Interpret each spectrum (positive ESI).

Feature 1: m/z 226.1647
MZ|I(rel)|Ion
89.060|509|C4H9O2+ (loss of C5H15NO3)
100.114|46|
103.076|1000|C5H11O2+ (loss of C4H13NO3)
104.080|70|
113.965|50|
121.087|38|
133.086|282|
147.102|148|C7H15O3+ (loss of C2H9NO2)
165.115|43|
203.026|51|
203.941|59|
209.138|591|C9H21O5+ (loss of NH3)
210.142|71|
Likely COCCOCCOCCOCCO (C9H20O5, [M+NH4]+). Likely class: Organooxygen compounds. (p = 0.81). Retention 1.3 min.
Chance of each structure for C9H20O5 [M+NH4]+: COCCOCCOCCOCCO (0.81); other (0.19)

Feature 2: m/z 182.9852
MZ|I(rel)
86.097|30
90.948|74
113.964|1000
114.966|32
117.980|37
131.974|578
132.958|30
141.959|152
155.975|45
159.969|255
Likely inorganic or metal-containing ion. (p = 0.80). Retention 1.3 min.

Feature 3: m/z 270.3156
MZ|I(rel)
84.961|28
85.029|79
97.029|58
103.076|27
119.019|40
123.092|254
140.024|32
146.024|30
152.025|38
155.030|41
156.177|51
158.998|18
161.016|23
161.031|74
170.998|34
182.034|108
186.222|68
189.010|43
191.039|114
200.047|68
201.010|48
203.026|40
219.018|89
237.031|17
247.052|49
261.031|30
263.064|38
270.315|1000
Tentative composition C18H40N+. Retention 1.2 min.

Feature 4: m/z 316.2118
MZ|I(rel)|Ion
81.071|24|
84.081|42|C5H10N+
85.066|49|C5H9O+
99.044|43|C5H7O2+
102.092|319|C5H12NO+
115.039|74|C5H7O3+
123.117|108|C9H15+ (loss of C7H15NO5)
144.067|26|
159.065|192|C7H11O4+ (loss of C9H19NO)
176.092|213|C7H14NO4+ (loss of C9H16O)
216.123|762|C10H18NO4+ (loss of C6H12O)
217.127|86|
260.153|24|
316.212|1000|C16H30NO5+ precursor
Tentatively COC(=O)CCC(=O)OCCN1C(C)(C)CC(O)CC1(C)C (C16H29NO5, [M+H]+). (p = 0.65). Retention 1.3 min.
Chance of each structure for C16H29NO5 [M+H]+: COC(=O)CCC(=O)OCCN1C(C)(C)CC(O)CC1(C)C (0.65); C=C(CC(=O)OC)OOCCN1C(C)(C)CC(O)CC1(C)C (0.06); COC(=O)CCC(=O)OCCN1C(C)(C)CCC(O)C1(C)C (0.03); other (0.26)

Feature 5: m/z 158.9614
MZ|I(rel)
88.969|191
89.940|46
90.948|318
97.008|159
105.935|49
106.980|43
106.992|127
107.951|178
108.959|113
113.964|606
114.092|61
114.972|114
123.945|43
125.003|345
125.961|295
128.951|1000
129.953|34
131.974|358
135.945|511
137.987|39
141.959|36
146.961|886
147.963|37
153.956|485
Likely inorganic or metal-containing ion. (p = 0.80). Retention 1.2 min.

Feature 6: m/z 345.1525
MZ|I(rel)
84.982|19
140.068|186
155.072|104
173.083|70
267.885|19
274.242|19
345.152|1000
Composition C14H26NaO8+; not identified further. Another ion of the same compound would help confirm this. Retention 1.2 min.

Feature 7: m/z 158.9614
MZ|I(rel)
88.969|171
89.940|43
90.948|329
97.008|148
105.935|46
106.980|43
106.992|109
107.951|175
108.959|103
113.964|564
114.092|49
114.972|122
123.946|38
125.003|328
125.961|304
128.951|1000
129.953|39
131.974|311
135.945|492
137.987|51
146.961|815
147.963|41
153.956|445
Likely inorganic or metal-containing ion. (p = 0.80). Retention 1.3 min.

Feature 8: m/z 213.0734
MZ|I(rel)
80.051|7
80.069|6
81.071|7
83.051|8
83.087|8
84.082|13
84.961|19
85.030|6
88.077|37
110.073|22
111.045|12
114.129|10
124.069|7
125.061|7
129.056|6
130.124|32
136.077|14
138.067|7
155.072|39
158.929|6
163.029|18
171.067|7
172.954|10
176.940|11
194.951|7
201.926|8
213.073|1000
Small ions: 85.030 C4H5O2+, 83.087 C6H11+, 81.071 C6H9+, 80.051 C5H6N+. No confident formula. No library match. Retention 1.2 min.

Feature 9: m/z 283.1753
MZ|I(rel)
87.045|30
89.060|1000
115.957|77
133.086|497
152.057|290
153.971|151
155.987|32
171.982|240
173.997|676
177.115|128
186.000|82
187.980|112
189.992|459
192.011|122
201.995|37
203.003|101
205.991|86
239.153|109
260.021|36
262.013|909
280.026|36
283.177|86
Composition C12H27O7+; not identified further. This scan alone may not settle the call. Some main peaks are unassigned, so the spectrum may be mixed. Retention 1.3 min.

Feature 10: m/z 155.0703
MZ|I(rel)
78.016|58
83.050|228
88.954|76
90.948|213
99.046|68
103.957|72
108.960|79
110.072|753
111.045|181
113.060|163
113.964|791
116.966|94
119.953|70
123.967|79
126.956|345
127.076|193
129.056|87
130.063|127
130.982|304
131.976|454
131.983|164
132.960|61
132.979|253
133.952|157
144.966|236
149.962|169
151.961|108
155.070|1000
Tentative composition C8H11O3+. This scan alone may not settle the call. Some main peaks are unassigned, so the spectrum may be mixed. Retention 1.2 min.

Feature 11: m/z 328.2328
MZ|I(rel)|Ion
79.982|51|
89.060|864|C4H9O2+
133.086|599|
134.824|72|
136.063|105|
140.070|308|
146.152|56|
177.114|189|C8H17O4+ (loss of C6H17NO3)
179.157|69|
195.124|78|C8H19O5+ (loss of C6H15NO2)
283.117|82|
283.175|1000|C12H27O7+ (loss of C2H7N)
284.181|84|
Tentative composition C14H34NO7+. Likely class: Organooxygen compounds. (p = 0.90). Retention 1.3 min.

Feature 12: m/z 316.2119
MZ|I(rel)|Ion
84.082|44|C5H10N+
85.066|42|C5H9O+
99.046|38|C5H7O2+
102.092|292|C5H12NO+
115.039|62|C5H7O3+
123.117|96|C9H15+ (loss of C7H15NO5)
159.065|175|C7H11O4+ (loss of C9H19NO)
176.092|169|C7H14NO4+ (loss of C9H16O)
216.123|760|C10H18NO4+ (loss of C6H12O)
217.126|125|
316.212|1000|C16H30NO5+ precursor
Tentatively COC(=O)CCC(=O)OCCN1C(C)(C)CC(O)CC1(C)C (C16H29NO5, [M+H]+). (p = 0.64). Retention 1.2 min.
Chance of each structure for C16H29NO5 [M+H]+: COC(=O)CCC(=O)OCCN1C(C)(C)CC(O)CC1(C)C (0.64); C=C(CC(=O)OC)OOCCN1C(C)(C)CC(O)CC1(C)C (0.06); COC(=O)CCC(=O)OCCN1C(C)(C)CCC(O)C1(C)C (0.03); other (0.27)

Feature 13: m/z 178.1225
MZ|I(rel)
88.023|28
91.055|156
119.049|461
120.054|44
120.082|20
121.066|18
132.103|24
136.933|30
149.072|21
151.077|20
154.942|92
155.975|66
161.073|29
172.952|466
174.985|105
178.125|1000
Tentative composition C11H16NO+. Retention 1.2 min.

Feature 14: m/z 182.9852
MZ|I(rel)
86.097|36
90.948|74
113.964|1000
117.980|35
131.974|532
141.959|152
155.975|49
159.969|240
Likely inorganic or metal-containing ion. (p = 0.80). Retention 1.2 min.

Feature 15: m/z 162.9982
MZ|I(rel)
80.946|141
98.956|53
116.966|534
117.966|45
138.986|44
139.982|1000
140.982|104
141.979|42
Likely inorganic or metal-containing ion. (p = 0.80). Retention 1.2 min.

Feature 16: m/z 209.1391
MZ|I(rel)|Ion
89.060|635|C4H9O2+ (loss of C5H12O3)
90.064|32|
103.076|1000|C5H11O2+ (loss of C4H10O3)
104.079|67|
133.086|224|
147.102|78|C7H15O3+ (loss of C2H6O2)
149.071|89|
149.107|77|
187.916|55|
191.082|64|
191.118|118|
192.075|106|
200.919|31|
203.938|103|
205.927|47|
209.138|49|C9H21O5+ precursor
Likely COCCOCCOCCOCCO (C9H20O5, [M+H]+). Likely class: Organooxygen compounds. (p = 0.74). Retention 1.2 min.
Chance of each structure for C9H20O5 [M+H]+: COCCOCCOCCOCCO (0.74); other (0.26)

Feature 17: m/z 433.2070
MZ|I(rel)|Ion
83.050|67|C5H7O+
111.044|141|C6H7O2+
127.075|48|C7H11O2+
129.055|43|C6H9O3+
155.070|1000|
156.074|99|
173.081|211|
217.107|150|
389.180|79|C18H29O9+ (loss of C2H4O)
433.207|331|C20H33O10+ precursor
Tentatively 1,4,7,14,17,20-hexaoxacyclohexacosane-8,13,21,26-tetrone, O=C1CCCCC(=O)OCCOCCOC(=O)CCCCC(=O)OCCOCCO1 (C20H32O10, [M+H]+). Likely class: Carboxylic acids and derivatives. (p = 0.67). Retention 1.2 min.
Chance of each structure for C20H32O10 [M+H]+: 1,4,7,14,17,20-hexaoxacyclohexacosane-8,13,21,26-tetrone, O=C1CCCCC(=O)OCCOCCOC(=O)CCCCC(=O)OCCOCCO1 (0.67); other (0.33)

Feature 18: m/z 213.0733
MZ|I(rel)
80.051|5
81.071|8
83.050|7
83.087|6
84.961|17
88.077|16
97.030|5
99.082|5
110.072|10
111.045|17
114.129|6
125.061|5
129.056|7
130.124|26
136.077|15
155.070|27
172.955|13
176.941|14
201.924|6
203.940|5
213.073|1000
Tentative composition C8H14NaO5+. Retention 1.3 min.

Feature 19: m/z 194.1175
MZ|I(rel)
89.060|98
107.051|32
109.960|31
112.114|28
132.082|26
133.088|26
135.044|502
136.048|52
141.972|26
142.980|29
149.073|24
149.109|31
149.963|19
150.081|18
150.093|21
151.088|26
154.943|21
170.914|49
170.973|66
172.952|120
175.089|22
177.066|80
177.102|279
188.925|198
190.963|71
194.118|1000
Composition C11H16NO2+; not identified further. Retention 1.3 min.

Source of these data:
Sample origin: Homo sapiens
Instrument: Q Exactive
Study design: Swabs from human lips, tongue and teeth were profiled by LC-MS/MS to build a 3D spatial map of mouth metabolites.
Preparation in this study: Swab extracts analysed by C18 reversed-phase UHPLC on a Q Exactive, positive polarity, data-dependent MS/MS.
Material: mouth swab
Method: C18 RP-UHPLC, Q Exactive, positive mode
Data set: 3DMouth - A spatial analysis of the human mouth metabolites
